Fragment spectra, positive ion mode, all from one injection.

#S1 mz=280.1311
87.0442 ... 3;
103.0755 ... 6 C5H11O2+ loss of C8H12KNO;
110.0601 ... 2;
118.9896 ... 100 C5H4KO+ loss of C8H19NO2;
141.0910 ... 9 C8H13O2+ loss of C5H10KNO;
174.0919 ... 2;
174.1491 ... 3;
216.0649 ... 2;
216.1035 ... 2;
218.1187 ... 2;
220.0977 ... 3;
221.0577 ... 24 C10H14KO3+ loss of C3H9N;
227.1281 ... 7;
234.1114 ... 5;
244.0975 ... 3;
244.1348 ... 2;
245.1381 ... 2;
248.0903 ... 4;
262.1079 ... 10;
262.1488 ... 4;
263.1376 ... 3;
280.1270 ... 26
-> Tentative composition C13H23KNO3+. Another ion of the same compound would help confirm this. Eluted at 172 s.

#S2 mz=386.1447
114.0915 ... 59;
173.0965 ... 18 C12H13O+;
213.0911 ... 19 C14H13O2+ loss of C3H11NO7;
215.1069 ... 25 C14H15O2+ loss of C3H9NO7;
231.1019 ... 16 C14H15O3+ loss of C3H9NO6;
259.0972 ... 31 C15H15O4+ loss of C2H9NO5;
261.1133 ... 16 C15H17O4+ loss of C2H7NO5;
277.1081 ... 19 C15H17O5+ loss of C2H7NO4;
287.0919 ... 35 C16H15O5+ loss of CH9NO4;
287.1279 ... 33;
305.1028 ... 57 C16H17O6+ loss of CH7NO3;
305.1386 ... 18;
315.0863 ... 23 C17H15O6+ loss of H9NO3;
315.1232 ... 27;
323.1142 ... 50;
333.0974 ... 65 C17H17O7+ loss of 2 H2O + NH3;
333.1343 ... 49;
350.1253 ... 16;
351.1091 ... 100;
351.1458 ... 33;
368.1325 ... 28;
369.1184 ... 69 C17H21O9+ loss of NH3
-> Ion formula C17H24NO9+; adduct and structure open. Eluted at 164 s.

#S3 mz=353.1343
95.0494 ... 10 C6H7O+;
99.0441 ... 10 C5H7O2+;
124.0757 ... 9 C7H10NO+;
173.0963 ... 13 C12H13O+ loss of C4H8N2O6;
201.0905 ... 11 C13H13O2+ loss of C3H8N2O5;
215.1065 ... 12 C14H15O2+ loss of C2H6N2O5;
243.1018 ... 11 C15H15O3+ loss of CH6N2O4;
244.0976 ... 9 C14H14NO3+ loss of C2H7NO4;
246.1128 ... 13 C14H16NO3+ loss of C2H5NO4;
271.0992 ... 11;
272.0927 ... 9 C15H14NO4+ loss of CH7NO3;
289.1166 ... 21 C12H19NO7+•;
290.1046 ... 12;
291.1360 ... 13;
307.1266 ... 18;
317.1126 ... 28 C16H17N2O5+ loss of 2 H2O;
318.0992 ... 11;
335.1237 ... 100 C16H19N2O6+ loss of H2O;
335.1601 ... 16;
336.1051 ... 25;
336.1504 ... 13;
353.1331 ... 91 C16H21N2O7+ precursor
-> Tentative composition C16H21N2O7+. Eluted at 149 s.

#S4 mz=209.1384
89.0598 ... 57 C4H9O2+ loss of C5H12O3;
93.0701 ... 6 C7H9+ loss of C2H12O5;
103.0755 ... 100 C5H11O2+ loss of C4H10O3;
107.0854 ... 7 C8H11+ loss of CH10O5;
109.0649 ... 13 C7H9O+ loss of C2H12O4;
119.0857 ... 6 C9H11+ loss of H10O5;
121.0649 ... 5 C8H9O+ loss of CH12O4;
121.1011 ... 5;
124.0760 ... 5;
131.0861 ... 5;
133.0859 ... 19 C6H13O3+ loss of C3H8O2;
145.1012 ... 7;
147.1014 ... 5 C7H15O3+ loss of C2H6O2;
149.0611 ... 5;
149.0963 ... 14;
151.0757 ... 11;
163.0757 ... 6;
163.1125 ... 7;
164.1073 ... 21;
191.0824 ... 6;
191.1207 ... 5;
192.1021 ... 16
-> Tentatively COCCOCCOCCOCCO or a related isomer (C9H20O5, [M+H]+). A better scan would help confirm this. Eluted at 172 s.
Structure candidates for C9H20O5 [M+H]+, most likely first: COCCOCCOCCOCCO (0.38) | something else (0.62)

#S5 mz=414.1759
97.0285 ... 32 C5H5O2+;
111.0442 ... 25 C6H7O2+;
243.1012 ... 26;
259.0978 ... 23;
269.1178 ... 25 C17H17O3+ loss of C2H11NO6;
271.0973 ... 29 C16H15O4+ loss of C3H13NO5;
287.0914 ... 35 C16H15O5+ loss of C3H13NO4;
297.1123 ... 27 C18H17O4+ loss of CH11NO5;
305.1014 ... 28 C16H17O6+ loss of C3H11NO3;
315.0870 ... 34 C17H15O6+ loss of C2H13NO3;
315.1236 ... 60 C18H19O5+ loss of CH9NO4;
333.0976 ... 92 C17H17O7+ loss of C2H11NO2;
333.1347 ... 43;
343.1177 ... 34 C19H19O6+ loss of H9NO3;
351.1059 ... 43;
361.0919 ... 57;
361.1291 ... 73 C19H21O7+ loss of 2 H2O + NH3;
379.1033 ... 100;
379.1400 ... 89 C19H23O8+ loss of H2O + NH3;
397.1071 ... 68;
397.1633 ... 34;
414.1810 ... 25 C19H28NO9+ precursor
-> Ion C19H28NO9+, likely [M+NH4]+ of C19H24O9; structure open. Eluted at 170 s.

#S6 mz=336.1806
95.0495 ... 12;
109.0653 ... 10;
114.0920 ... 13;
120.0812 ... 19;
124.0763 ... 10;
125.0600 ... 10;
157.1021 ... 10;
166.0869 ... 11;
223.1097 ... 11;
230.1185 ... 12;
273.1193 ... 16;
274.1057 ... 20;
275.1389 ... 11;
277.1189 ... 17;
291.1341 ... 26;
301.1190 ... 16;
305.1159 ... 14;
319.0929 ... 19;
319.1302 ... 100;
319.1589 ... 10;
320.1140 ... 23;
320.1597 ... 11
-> Tentative composition C18H26NO5+. This spectrum alone may not be enough to confirm it. Some main peaks are unassigned, so the spectrum may be mixed. Eluted at 157 s.

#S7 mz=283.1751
89.0598 ... 100 C4H9O2+ (piece *CCOCCO);
95.0496 ... 3;
99.0442 ... 4;
119.0861 ... 3;
120.9866 ... 5;
133.0860 ... 45 C6H13O3+ (piece *CCOCCOCCO);
135.0810 ... 3;
145.1019 ... 3;
149.0968 ... 3;
176.1078 ... 3;
177.0919 ... 3;
177.1130 ... 8 C8H17O4+ (piece *CCOCCOCCOCCO);
192.1028 ... 3;
194.1182 ... 3;
220.0965 ... 7;
237.1265 ... 5;
238.1103 ... 4;
248.0915 ... 4;
265.1192 ... 12;
265.1533 ... 3;
266.1016 ... 7;
283.1721 ... 28 C12H27O7+ precursor
-> Likely Hexaethylene glycol, OCCOCCOCCOCCOCCOCCO (C12H26O7, [M+H]+). Eluted at 169 s.
Structure candidates for C12H26O7 [M+H]+, most likely first: Hexaethylene glycol, OCCOCCOCCOCCOCCOCCO (0.80) | something else (0.20)

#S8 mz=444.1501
213.0912 ... 21 C14H13O2+;
241.0855 ... 20 C15H13O3+;
271.0971 ... 21 C16H15O4+ loss of C3H11NO7;
273.1130 ... 21 C16H17O4+ loss of C3H9NO7;
299.0919 ... 28 C17H15O5+ loss of C2H11NO6;
299.1281 ... 21 C18H19O4+ loss of CH7NO7;
317.1028 ... 33 C17H17O6+ loss of C2H9NO5;
327.0857 ... 19 C18H15O6+ loss of CH11NO5;
327.1231 ... 26;
335.1130 ... 24 C17H19O7+ loss of C2H7NO4;
345.0965 ... 56 C18H17O7+ loss of CH9NO4;
345.1339 ... 47;
349.0919 ... 18 C17H17O8+ loss of C2H9NO3;
363.1081 ... 76 C18H19O8+ loss of CH7NO3;
373.0890 ... 30;
373.1310 ... 27;
381.1194 ... 39 C18H21O9+ loss of CH5NO2;
391.0984 ... 69;
391.1479 ... 43 C16H25NO10+•;
409.1101 ... 100;
409.1544 ... 29;
427.1190 ... 34
-> Ion formula C19H26NO11+; adduct and structure open. Eluted at 168 s.

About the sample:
Source given for the study: environmental samples
MS platform: Q Exactive
Study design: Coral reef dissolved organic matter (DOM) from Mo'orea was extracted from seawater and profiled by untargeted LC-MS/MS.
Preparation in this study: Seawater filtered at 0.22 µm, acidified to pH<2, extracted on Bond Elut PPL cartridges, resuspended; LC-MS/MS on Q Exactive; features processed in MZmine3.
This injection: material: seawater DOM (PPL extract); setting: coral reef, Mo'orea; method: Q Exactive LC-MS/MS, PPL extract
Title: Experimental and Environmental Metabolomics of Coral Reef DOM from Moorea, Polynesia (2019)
